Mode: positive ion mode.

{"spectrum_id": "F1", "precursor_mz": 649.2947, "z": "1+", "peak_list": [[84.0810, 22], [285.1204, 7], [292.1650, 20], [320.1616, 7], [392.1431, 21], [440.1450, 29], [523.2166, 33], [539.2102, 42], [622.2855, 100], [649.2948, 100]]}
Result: Neutral losses: HCN to 622.2855. Fragments with one fitting formula: 84.0810 C5H10N+. Often a marker: 84.0810 (lysine or pipecolate immonium); isomers are possible. Candidate ion formulas, none certain: C30H46N2NaO12+ 0.22. Observed at 209 s.

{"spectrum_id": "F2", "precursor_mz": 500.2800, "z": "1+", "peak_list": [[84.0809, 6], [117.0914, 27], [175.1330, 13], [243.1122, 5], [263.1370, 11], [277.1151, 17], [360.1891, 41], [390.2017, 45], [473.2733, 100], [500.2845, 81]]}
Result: Fragments with one fitting formula: 117.0914 C6H13O2+, 84.0809 C5H10N+. Observed at 230 s.

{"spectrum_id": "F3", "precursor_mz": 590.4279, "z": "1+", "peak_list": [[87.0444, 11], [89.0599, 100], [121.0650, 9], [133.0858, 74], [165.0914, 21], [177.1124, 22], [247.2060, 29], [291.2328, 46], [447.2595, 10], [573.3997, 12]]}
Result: Tentatively CCCCCCCCCc1ccc(OCCOCCOCCOCCOCCOCCOCCOCCO)cc1 or a related isomer (C31H56O9, [M+NH4]+). Observed at 322 s.
Possible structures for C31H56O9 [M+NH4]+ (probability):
- CCCCCCCCCc1ccc(OCCOCCOCCOCCOCCOCCOCCOCCO)cc1 (0.30)
- CCCCCCC(C)(C)c1ccc(OCCOCCOCCOCCOCCOCCOCCOCCO)cc1 (0.20)
- other (0.50)
Peak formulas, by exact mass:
- 87.0444 C4H7O2+
- 121.0650 C8H9O+
- 165.0914 C10H13O2+
- 247.2060 C17H27O+
- 291.2328 C19H31O2+
- 447.2595 C22H39O9+
- 573.3997 C31H57O9+ (loss of NH3)

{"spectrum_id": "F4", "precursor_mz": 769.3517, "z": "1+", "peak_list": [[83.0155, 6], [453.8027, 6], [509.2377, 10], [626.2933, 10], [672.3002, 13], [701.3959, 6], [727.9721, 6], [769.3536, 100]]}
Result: C39H50N6NaO9+; most likely C39H50N6O9 as [M+Na]+. No structure assigned. A better scan would help confirm this. Observed at 199 s.
Peak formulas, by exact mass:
- 672.3002 C34H43N5NaO8+ (loss of C5H7NO)
- 769.3536 C39H50N6NaO9+ precursor

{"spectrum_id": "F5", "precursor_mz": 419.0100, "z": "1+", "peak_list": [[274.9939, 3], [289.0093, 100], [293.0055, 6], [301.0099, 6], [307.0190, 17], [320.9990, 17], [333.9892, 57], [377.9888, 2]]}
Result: Candidate ion formulas, none certain: C18H12ClN2O6S+ 0.43. Observed at 226 s.

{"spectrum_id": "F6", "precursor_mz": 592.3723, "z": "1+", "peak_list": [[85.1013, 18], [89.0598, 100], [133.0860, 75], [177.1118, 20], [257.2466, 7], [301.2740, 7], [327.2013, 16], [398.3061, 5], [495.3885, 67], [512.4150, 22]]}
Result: Tentatively CCCCCCCCCCCCOCCOCCOCCOCCOCCOCCOCCOS(=O)(=O)O or a related isomer (C26H54O11S, [M+NH4]+). Observed at 312 s.
Possible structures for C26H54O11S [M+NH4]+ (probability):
- CCCCCCCCCCCCOCCOCCOCCOCCOCCOCCOCCOS(=O)(=O)O (0.56)
- other (0.44)
Peak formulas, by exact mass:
- 85.1013 C6H13+
- 89.0598 C4H9O2+
- 133.0860 C6H13O3+
- 177.1118 C8H17O4+
- 257.2466 C16H33O2+
- 301.2740 C18H37O3+
- 327.2013 C14H31O8+
- 495.3885 C26H55O8+ (loss of H3NO3S)

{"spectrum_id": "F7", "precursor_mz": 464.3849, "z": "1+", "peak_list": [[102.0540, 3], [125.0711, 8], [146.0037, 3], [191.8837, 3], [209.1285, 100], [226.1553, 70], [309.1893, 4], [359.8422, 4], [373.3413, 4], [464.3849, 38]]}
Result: C27H50N3O3+; most likely C27H49N3O3 as [M+H]+. No structure assigned. Observed at 330 s.
Peak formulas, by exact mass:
- 125.0711 C6H9N2O+
- 209.1285 C11H17N2O2+
- 226.1553 C11H20N3O2+
- 464.3849 C27H50N3O3+ precursor

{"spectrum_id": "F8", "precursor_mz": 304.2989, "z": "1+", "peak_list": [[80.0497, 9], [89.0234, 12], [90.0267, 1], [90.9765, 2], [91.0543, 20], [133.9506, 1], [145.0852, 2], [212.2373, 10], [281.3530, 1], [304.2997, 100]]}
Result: Tentative composition C21H38N+. Observed at 328 s.
Peak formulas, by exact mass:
- 80.0497 C5H6N+
- 91.0543 C7H7+
- 212.2373 C14H30N+ (loss of C7H8)
- 304.2997 C21H38N+ precursor

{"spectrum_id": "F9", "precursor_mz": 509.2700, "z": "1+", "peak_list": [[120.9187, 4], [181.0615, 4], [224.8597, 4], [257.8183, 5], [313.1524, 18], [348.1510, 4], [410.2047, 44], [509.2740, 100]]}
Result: Candidate ion formulas, none certain: C22H41N2O11+ 0.11. Observed at 196 s.

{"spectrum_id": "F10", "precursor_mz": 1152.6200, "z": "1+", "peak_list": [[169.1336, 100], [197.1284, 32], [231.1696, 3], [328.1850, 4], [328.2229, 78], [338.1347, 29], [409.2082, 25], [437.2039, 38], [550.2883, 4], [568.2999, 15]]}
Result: Tentative composition C52H86N11O18+. This ion alone may not settle the call. Observed at 152 s.
Peak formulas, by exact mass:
- 169.1336 C9H17N2O+
- 197.1284 C10H17N2O2+
- 328.2229 C16H30N3O4+
- 338.1347 C15H20N3O6+

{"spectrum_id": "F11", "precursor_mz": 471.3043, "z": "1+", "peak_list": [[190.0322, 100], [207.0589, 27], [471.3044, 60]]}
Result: Candidate ion formulas, none certain: C28H43N2O2S+ 0.27; C22H44N2NaO7+ 0.17. Observed at 361 s.

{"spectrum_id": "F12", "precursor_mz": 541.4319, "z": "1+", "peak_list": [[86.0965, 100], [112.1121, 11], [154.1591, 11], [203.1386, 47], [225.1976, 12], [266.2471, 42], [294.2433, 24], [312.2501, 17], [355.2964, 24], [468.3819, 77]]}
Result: C29H57N4O5+; most likely C29H53N3O5 as [M+NH4]+. No structure assigned. Observed at 320 s.
Peak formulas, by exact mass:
- 86.0965 C5H12N+
- 112.1121 C7H14N+
- 154.1591 C10H20N+
- 203.1386 C9H19N2O3+
- 266.2471 C17H32NO+
- 294.2433 C18H32NO2+
- 355.2964 C20H39N2O3+

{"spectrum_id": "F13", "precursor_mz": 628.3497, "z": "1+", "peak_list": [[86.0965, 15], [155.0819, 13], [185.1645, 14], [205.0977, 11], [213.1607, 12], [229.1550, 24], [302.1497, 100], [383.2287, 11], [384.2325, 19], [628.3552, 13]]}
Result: Fragments with one fitting formula: 155.0819 C7H11N2O2+, 86.0965 C5H12N+. Candidate ion formulas, none certain: C36H46N5O5+ 0.08. Observed at 163 s.

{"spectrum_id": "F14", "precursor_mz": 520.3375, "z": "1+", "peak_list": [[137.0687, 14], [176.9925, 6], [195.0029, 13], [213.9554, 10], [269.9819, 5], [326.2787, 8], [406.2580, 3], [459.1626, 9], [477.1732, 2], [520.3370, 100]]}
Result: Tentative composition C26H47N3NaO6+. This ion alone may not settle the call. Observed at 304 s.
Peak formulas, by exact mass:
- 137.0687 C5H10N2NaO+
- 326.2787 C16H37N3NaO2+
- 520.3370 C26H47N3NaO6+ precursor

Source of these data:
Listed for the study as a whole: Pseudomonas, Bacillus
MS platform: Q Exactive
Study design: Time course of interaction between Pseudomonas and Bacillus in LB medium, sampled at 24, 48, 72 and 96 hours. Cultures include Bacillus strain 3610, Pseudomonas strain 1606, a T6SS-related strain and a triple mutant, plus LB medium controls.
Time: 96 hours
Medium: LB
Title: Pseud Bac timecourse
Repository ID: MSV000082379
